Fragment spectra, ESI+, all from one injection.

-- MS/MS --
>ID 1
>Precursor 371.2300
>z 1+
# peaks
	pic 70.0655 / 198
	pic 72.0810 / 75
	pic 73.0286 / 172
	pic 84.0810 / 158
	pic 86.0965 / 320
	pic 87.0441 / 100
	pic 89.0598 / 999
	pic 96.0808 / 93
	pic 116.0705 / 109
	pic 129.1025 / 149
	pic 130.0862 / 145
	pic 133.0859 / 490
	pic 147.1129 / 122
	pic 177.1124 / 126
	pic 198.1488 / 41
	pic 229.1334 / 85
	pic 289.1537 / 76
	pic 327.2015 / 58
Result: Small ions: 147.1129 C6H15N2O2+, 133.0859 C6H13O3+, 130.0862 C6H12NO2+, 129.1025 C6H13N2O+, 116.0705 C5H10NO2+, 96.0808 C6H10N+, 89.0598 C4H9O2+, 87.0441 C4H7O2+, 86.0965 C5H12N+, 84.0810 C5H10N+, 73.0286 C3H5O2+, 72.0810 C4H10N+, 70.0655 C4H8N+. Often a marker: 133.0859 (polyethylene glycol unit), 89.0598 (polyethylene glycol unit), 86.0965 (leucine or isoleucine immonium); isomers are possible. RT = 148 s

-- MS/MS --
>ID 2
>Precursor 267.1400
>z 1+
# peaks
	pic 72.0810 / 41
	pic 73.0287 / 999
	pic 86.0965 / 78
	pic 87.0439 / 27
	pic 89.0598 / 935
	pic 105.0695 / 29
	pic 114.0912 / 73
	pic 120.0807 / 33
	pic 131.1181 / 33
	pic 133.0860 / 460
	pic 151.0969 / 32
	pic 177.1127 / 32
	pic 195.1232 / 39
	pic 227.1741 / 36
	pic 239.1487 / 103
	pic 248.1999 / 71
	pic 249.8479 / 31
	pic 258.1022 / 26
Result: Small ions: 89.0598 C4H9O2+, 73.0287 C3H5O2+. Often a marker: 89.0598 (polyethylene glycol unit); isomers are possible. RT = 149 s

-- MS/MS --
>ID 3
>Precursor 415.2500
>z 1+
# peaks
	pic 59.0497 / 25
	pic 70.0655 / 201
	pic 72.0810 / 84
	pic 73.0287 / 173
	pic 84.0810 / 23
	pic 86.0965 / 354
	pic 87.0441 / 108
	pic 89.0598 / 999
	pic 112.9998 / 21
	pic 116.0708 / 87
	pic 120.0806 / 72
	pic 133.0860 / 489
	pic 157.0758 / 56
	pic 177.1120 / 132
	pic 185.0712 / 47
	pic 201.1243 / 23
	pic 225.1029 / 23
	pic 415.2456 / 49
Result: Small ions: 157.0758 C10H9N2+, 133.0860 C6H13O3+, 120.0806 C8H10N+, 116.0708 C5H10NO2+, 89.0598 C4H9O2+, 87.0441 C4H7O2+, 86.0965 C5H12N+, 73.0287 C3H5O2+, 72.0810 C4H10N+, 70.0655 C4H8N+. Often a marker: 133.0860 (polyethylene glycol unit), 89.0598 (polyethylene glycol unit), 86.0965 (leucine or isoleucine immonium); isomers are possible. RT = 150 s

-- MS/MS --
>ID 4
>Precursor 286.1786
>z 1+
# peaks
	pic 58.0658 / 25 [C3H8N+]
	pic 70.0654 / 96 [C4H8N+]
	pic 72.0811 / 100 [C4H10N+]
	pic 84.0808 / 29 [C5H10N+]
	pic 86.0965 / 121 [C5H12N+]
	pic 89.0601 / 31
	pic 96.0807 / 138 [C6H10N+]
	pic 100.1121 / 44 [C6H14N+]
	pic 105.0699 / 178 [C8H9+]
	pic 116.0709 / 35 [C5H10NO2+]
	pic 120.0807 / 35 [C8H10N+]
	pic 177.0913 / 180 [C11H13O2+]
	pic 217.0966 / 144
	pic 222.8996 / 36
	pic 240.1539 / 29
	pic 240.9093 / 40
	pic 268.1686 / 27 [C18H22NO+ loss of H2O]
	pic 286.1801 / 999 [C18H24NO2+ precursor]
Result: Tentative composition C18H24NO2+. May be an in-source fragment. RT = 151 s

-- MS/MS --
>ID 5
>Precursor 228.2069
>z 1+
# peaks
	pic 57.0702 / 46 [C4H9+]
	pic 70.0654 / 28
	pic 72.0811 / 999 [C4H10N+]
	pic 73.0841 / 21
	pic 86.0964 / 35
	pic 105.0699 / 55 [C8H9+]
	pic 156.1384 / 566 [C9H18NO+ loss of C3H8N2]
	pic 163.9400 / 32
	pic 183.1492 / 492 [C10H19N2O+ loss of C2H7N]
	pic 184.1124 / 35
	pic 184.1333 / 81
	pic 184.1523 / 29
Result: Tentative composition C12H26N3O+. RT = 151 s

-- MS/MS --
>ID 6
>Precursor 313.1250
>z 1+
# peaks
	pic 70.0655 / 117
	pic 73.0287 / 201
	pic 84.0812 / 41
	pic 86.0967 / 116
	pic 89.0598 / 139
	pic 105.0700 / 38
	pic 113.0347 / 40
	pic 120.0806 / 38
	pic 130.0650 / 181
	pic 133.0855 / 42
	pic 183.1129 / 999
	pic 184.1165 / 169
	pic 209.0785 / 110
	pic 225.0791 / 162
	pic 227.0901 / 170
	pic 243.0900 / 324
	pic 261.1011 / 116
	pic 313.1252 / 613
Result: Small ions: 130.0650 C9H8N+, 89.0598 C4H9O2+, 86.0967 C5H12N+, 73.0287 C3H5O2+, 70.0655 C4H8N+. Often a marker: 130.0650 (indole methylene); isomers are possible. RT = 152 s

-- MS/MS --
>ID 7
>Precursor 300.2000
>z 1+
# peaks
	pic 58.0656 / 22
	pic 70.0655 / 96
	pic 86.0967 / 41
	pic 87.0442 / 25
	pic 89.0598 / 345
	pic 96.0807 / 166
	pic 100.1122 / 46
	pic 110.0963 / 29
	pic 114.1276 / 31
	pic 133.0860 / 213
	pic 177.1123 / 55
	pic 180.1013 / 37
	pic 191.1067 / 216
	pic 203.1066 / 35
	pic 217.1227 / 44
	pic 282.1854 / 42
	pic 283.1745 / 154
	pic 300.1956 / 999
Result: Mass differences fit NH3 to 283.1745. Small ions: 114.1276 C7H16N+, 110.0963 C7H12N+, 100.1122 C6H14N+, 96.0807 C6H10N+, 89.0598 C4H9O2+, 87.0442 C4H7O2+, 86.0967 C5H12N+, 70.0655 C4H8N+, 58.0656 C3H8N+. Often a marker: 89.0598 (polyethylene glycol unit), 70.0655 (proline immonium); isomers are possible. RT = 152 s

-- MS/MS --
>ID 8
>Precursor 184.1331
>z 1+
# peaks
	pic 57.0704 / 296 [C4H9+]
	pic 58.0656 / 35
	pic 72.0811 / 492 [C4H10N+]
	pic 73.0844 / 37
	pic 84.9598 / 57
	pic 85.0649 / 999 [C5H9O+ loss of C5H9NO]
	pic 86.0683 / 23
	pic 100.0757 / 57 [C5H10NO+ loss of C5H8O]
	pic 113.9637 / 25
	pic 114.1278 / 131 [C7H16N+ loss of C3H2O2]
	pic 128.0706 / 200 [C6H10NO2+ loss of C4H8]
	pic 156.1384 / 161 [C9H18NO+ loss of CO]
	pic 184.1333 / 961 [C10H18NO2+ precursor]
Result: C10H18NO2+; most likely C10H17NO2 as [M+H]+. No structure assigned. This scan alone may not settle the call. RT = 153 s

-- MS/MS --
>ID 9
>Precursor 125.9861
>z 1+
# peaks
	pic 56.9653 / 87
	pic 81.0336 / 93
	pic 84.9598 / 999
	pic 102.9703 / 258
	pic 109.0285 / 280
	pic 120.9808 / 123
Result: Likely calcium adduct ion: CaC3H4NO2+. RT = 153 s

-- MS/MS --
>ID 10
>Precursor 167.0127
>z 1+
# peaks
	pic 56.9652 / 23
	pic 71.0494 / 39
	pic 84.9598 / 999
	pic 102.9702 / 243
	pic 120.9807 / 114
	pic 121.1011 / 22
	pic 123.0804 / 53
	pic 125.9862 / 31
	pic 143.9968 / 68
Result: Reads as inorganic or metal-containing ion. RT = 154 s

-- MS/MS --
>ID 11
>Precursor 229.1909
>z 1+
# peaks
	pic 70.0654 / 282 [C4H8N+]
	pic 81.0699 / 91 [C6H9+]
	pic 85.0649 / 90 [C5H9O+]
	pic 86.0966 / 219 [C5H12N+]
	pic 95.0855 / 77 [C7H11+]
	pic 96.0808 / 999 [C6H10N+]
	pic 99.0440 / 84 [C5H7O2+]
	pic 104.0705 / 219 [C4H10NO2+]
	pic 105.0699 / 372 [C8H9+]
	pic 107.0854 / 172 [C8H11+]
	pic 116.0703 / 78 [C5H10NO2+]
	pic 121.1010 / 168 [C9H13+]
	pic 123.1168 / 190 [C9H15+]
	pic 147.1169 / 282 [C11H15+ loss of CH10N2O2]
	pic 165.1279 / 705 [C11H17O+ loss of CH8N2O]
	pic 184.1333 / 617 [C10H18NO2+ loss of C2H7N]
	pic 193.1224 / 302
	pic 212.0920 / 288
Result: Tentative composition C12H25N2O2+. RT = 154 s

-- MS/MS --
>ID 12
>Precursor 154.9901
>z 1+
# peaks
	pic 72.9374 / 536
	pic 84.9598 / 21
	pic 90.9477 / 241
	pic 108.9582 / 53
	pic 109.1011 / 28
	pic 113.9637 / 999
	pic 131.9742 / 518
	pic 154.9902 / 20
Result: Reads as inorganic or metal-containing ion. RT = 155 s

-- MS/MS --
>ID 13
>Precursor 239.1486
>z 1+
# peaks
	pic 73.0287 / 110 [C3H5O2+]
	pic 87.0441 / 39
	pic 89.0597 / 999 [C4H9O2+]
	pic 107.0703 / 32
	pic 133.0859 / 383 [C6H13O3+]
	pic 151.0964 / 39
	pic 151.1230 / 25
	pic 168.1210 / 30
	pic 177.1120 / 38
	pic 184.0869 / 47
	pic 195.1227 / 68 [C8H19O5+ loss of C2H4O]
	pic 239.1493 / 59 [C10H23O6+ precursor]
Result: [M+H]+ of C10H22O6, probably pentaethylene glycol, OCCOCCOCCOCCOCCO. RT = 155 s.
Structure candidates for C10H22O6 [M+H]+, most likely first: pentaethylene glycol, OCCOCCOCCOCCOCCO, p=0.87 | something else, p=0.13

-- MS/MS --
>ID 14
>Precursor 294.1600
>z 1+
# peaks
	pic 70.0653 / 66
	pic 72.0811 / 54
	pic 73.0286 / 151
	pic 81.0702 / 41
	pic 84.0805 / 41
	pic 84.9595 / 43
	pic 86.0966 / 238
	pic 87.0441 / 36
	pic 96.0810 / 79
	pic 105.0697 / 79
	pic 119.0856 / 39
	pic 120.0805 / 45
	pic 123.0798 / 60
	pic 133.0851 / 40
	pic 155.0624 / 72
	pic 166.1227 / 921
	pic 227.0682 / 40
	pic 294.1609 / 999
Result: Formula candidates: C18H20N3O+ 0.89. The first would be C18H19N3O as [M+H]+. If C18H20N3O+: assigned ions: 166.1227 C10H16NO+, 123.0798 C8H11O+, 120.0805 C8H10N+, 119.0856 C9H11+, 105.0697 C8H9+, 96.0810 C6H10N+, 86.0966 C5H12N+, 84.0805 C5H10N+, 81.0702 C6H9+, 72.0811 C4H10N+, 70.0653 C4H8N+. RT = 155 s

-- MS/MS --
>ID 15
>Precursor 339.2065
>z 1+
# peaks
	pic 58.0654 / 15 [C3H8N+]
	pic 70.0654 / 84 [C4H8N+]
	pic 73.0287 / 20 [C3H5O2+]
	pic 86.0963 / 20 [C5H12N+]
	pic 87.0441 / 8 [C4H7O2+]
	pic 96.0808 / 9 [C6H10N+]
	pic 111.0913 / 26 [C6H11N2+]
	pic 120.0805 / 18 [C8H10N+]
	pic 137.0600 / 20 [C8H9O2+]
	pic 211.0755 / 60 [C14H11O2+]
	pic 227.1064 / 22 [C15H15O2+]
	pic 239.1071 / 21 [C16H15O2+]
	pic 246.1363 / 22 [C14H18N2O2+•]
	pic 268.1325 / 26 [C17H18NO2+ loss of C4H9N]
	pic 282.1484 / 74 [C18H20NO2+ loss of C3H7N]
	pic 333.1339 / 8
	pic 337.1912 / 41
	pic 339.2068 / 999 [C21H27N2O2+ precursor]
Result: C21H27N2O2+; most likely C21H26N2O2 as [M+H]+. No structure assigned. RT = 155 s

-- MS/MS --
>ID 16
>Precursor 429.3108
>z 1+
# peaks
	pic 70.0656 / 142 [C4H8N+]
	pic 86.0964 / 429 [C5H12N+]
	pic 89.0597 / 122
	pic 107.0854 / 194 [C8H11+]
	pic 138.1278 / 486 [C9H16N+]
	pic 141.1017 / 148 [C7H13N2O+]
	pic 145.0648 / 211 [C10H9O+]
	pic 157.0762 / 306 [C10H9N2+]
	pic 159.1168 / 244 [C12H15+]
	pic 181.1339 / 139 [C10H17N2O+]
	pic 185.0706 / 280 [C11H9N2O+]
	pic 197.0703 / 213 [C12H9N2O+]
	pic 201.1271 / 422 [C14H17O+]
	pic 253.1335 / 364
	pic 269.0916 / 224
	pic 281.1281 / 637
	pic 355.2743 / 335 [C23H35N2O+ loss of C3H6O2]
	pic 429.3113 / 999 [C26H41N2O3+ precursor]
Result: Tentative composition C26H41N2O3+. This scan alone may not settle the call. RT = 156 s

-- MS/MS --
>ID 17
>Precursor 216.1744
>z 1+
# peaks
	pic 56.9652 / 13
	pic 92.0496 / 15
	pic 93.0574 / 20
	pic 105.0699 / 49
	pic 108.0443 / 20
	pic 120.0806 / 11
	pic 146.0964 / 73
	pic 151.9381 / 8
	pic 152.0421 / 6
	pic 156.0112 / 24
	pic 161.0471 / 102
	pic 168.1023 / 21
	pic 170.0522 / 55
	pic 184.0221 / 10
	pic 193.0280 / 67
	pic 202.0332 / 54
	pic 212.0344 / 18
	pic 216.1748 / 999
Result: Tentative composition C15H22N+. RT = 157 s

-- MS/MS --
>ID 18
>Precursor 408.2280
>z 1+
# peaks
	pic 70.0655 / 208 [C4H8N+]
	pic 72.0809 / 45 [C4H10N+]
	pic 84.0808 / 78 [C5H10N+]
	pic 86.0965 / 270 [C5H12N+]
	pic 89.0596 / 36
	pic 91.0541 / 30
	pic 105.0699 / 46 [C8H9+]
	pic 116.0701 / 27
	pic 120.0809 / 150 [C8H10N+]
	pic 129.1023 / 38
	pic 130.0861 / 28
	pic 183.1131 / 43 [C9H15N2O2+]
	pic 280.1653 / 177 [C14H22N3O3+]
	pic 353.0654 / 27
	pic 354.2446 / 31
	pic 390.2195 / 999 [C24H28N3O2+ loss of H2O]
	pic 391.2224 / 117
	pic 408.2274 / 349 [C24H30N3O3+ precursor]
Result: Tentative composition C24H30N3O3+. Another ion of the same compound would help confirm this. RT = 157 s

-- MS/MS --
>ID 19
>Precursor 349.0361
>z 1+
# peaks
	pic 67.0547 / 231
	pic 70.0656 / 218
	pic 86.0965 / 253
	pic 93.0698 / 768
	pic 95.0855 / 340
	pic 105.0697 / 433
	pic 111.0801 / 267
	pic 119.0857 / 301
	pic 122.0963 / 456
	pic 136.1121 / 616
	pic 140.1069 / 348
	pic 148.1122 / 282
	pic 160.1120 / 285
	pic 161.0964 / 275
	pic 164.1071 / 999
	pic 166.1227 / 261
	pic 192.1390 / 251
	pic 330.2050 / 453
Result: Small ions: 148.1122 C10H14N+, 136.1121 C9H14N+, 122.0963 C8H12N+, 119.0857 C9H11+, 105.0697 C8H9+, 95.0855 C7H11+, 93.0698 C7H9+, 86.0965 C5H12N+, 70.0656 C4H8N+, 67.0547 C5H7+. Often a marker: 86.0965 (leucine or isoleucine immonium), 70.0656 (proline immonium); isomers are possible. RT = 158 s

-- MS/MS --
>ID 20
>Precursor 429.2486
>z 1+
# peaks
	pic 70.0654 / 250 [C4H8N+]
	pic 72.0810 / 119 [C4H10N+]
	pic 86.0965 / 488 [C5H12N+]
	pic 89.0599 / 138
	pic 116.0705 / 127 [C5H10NO2+]
	pic 130.0651 / 120 [C9H8N+]
	pic 138.1277 / 514 [C9H16N+]
	pic 141.1022 / 201 [C7H13N2O+]
	pic 157.0761 / 243 [C10H9N2+]
	pic 165.0544 / 197 [C9H9O3+]
	pic 181.1332 / 130 [C10H17N2O+]
	pic 185.0709 / 242 [C11H9N2O+]
	pic 197.0710 / 202 [C12H9N2O+]
	pic 201.1273 / 159 [C14H17O+]
	pic 225.0654 / 231 [C13H9N2O2+]
	pic 253.1334 / 588 [C16H17N2O+]
	pic 281.1280 / 999 [C17H17N2O2+]
	pic 355.2754 / 378
Result: Tentative composition C23H33N4O4+. RT = 158 s

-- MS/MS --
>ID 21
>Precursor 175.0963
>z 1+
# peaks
	pic 59.0497 / 75 [C3H7O+]
	pic 69.0338 / 48 [C4H5O+]
	pic 70.0655 / 38
	pic 72.0811 / 21
	pic 74.9311 / 59
	pic 87.0441 / 999 [C4H7O2+ loss of C4H8O2]
	pic 92.8999 / 67
	pic 104.0707 / 47
	pic 125.0025 / 22
	pic 133.9270 / 66
	pic 146.0813 / 49
	pic 148.0966 / 137
	pic 151.9379 / 220
	pic 158.0815 / 48
	pic 175.0979 / 20 [C8H15O4+ precursor]
Result: C8H15O4+; most likely C8H14O4 as [M+H]+. No structure assigned. RT = 158 s.
Structure candidates for C8H14O4 [M+H]+, most likely first: Fructone, CCOC(=O)CC1(C)OCCO1, p=0.35 | propyl 1,4-dioxane-2-carboxylate, CCCOC(=O)C1COCCO1, p=0.13 | propan-2-yl 1,4-dioxane-2-carboxylate, CC(C)OC(=O)C1COCCO1, p=0.04 | something else, p=0.48

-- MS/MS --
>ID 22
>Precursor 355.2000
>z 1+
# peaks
	pic 70.0655 / 69 [C4H8N+]
	pic 73.0286 / 838 [C3H5O2+]
	pic 86.0965 / 95 [C5H12N+]
	pic 87.0440 / 23
	pic 89.0597 / 999
	pic 105.0697 / 29
	pic 107.0705 / 28
	pic 133.0858 / 458
	pic 148.1127 / 21
	pic 156.0772 / 20
	pic 177.1127 / 80
	pic 283.1752 / 33
	pic 298.1538 / 28
	pic 308.8994 / 21
Result: Tentative composition C21H27N2O3+. This scan alone may not settle the call. RT = 159 s

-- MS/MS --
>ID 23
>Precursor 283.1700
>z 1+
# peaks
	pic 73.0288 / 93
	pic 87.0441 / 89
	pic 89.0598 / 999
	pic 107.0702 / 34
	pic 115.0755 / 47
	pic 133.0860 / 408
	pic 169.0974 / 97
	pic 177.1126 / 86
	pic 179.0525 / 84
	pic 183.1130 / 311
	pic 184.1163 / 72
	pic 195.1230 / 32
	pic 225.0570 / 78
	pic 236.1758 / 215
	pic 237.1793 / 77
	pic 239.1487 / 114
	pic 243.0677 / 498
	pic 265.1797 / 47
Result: Composition C19H23O2+; not identified further. This scan alone may not settle the call. Much of the strong signal is not assigned to this ion. RT = 161 s

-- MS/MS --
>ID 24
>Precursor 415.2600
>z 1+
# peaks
	pic 56.9652 / 20
	pic 86.0965 / 25
	pic 89.0597 / 125
	pic 133.0860 / 64
	pic 209.0842 / 57
	pic 227.0956 / 766
	pic 228.0990 / 37
	pic 245.1059 / 999 [C14H15NO3+•]
	pic 246.1093 / 46
	pic 263.1164 / 327 [C14H17NO4+•]
	pic 268.1213 / 21
	pic 397.2274 / 32
Result: Tentative composition C24H35N2O4+. This scan alone may not settle the call. RT = 161 s

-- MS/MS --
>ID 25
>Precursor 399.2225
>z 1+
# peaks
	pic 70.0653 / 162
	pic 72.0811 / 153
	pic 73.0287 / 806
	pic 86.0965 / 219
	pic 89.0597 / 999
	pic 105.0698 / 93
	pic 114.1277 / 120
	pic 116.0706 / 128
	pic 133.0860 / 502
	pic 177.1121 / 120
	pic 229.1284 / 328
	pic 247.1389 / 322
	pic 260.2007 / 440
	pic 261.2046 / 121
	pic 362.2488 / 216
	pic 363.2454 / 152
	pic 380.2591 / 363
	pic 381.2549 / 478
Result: Mass differences fit HCl to 363.2454. Small ions: 133.0860 C6H13O3+, 116.0706 C5H10NO2+, 114.1277 C7H16N+, 105.0698 C8H9+, 89.0597 C4H9O2+, 86.0965 C5H12N+, 73.0287 C3H5O2+, 72.0811 C4H10N+, 70.0653 C4H8N+. Often a marker: 133.0860 (polyethylene glycol unit), 89.0597 (polyethylene glycol unit), 86.0965 (leucine or isoleucine immonium); isomers are possible. RT = 161 s

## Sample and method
Source given for the study: environmental samples
Mass spectrometer: Q Exactive
Preparation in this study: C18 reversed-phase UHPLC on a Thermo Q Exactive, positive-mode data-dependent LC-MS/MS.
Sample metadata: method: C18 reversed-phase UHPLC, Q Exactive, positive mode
Title: EMP 500 Metabolomics
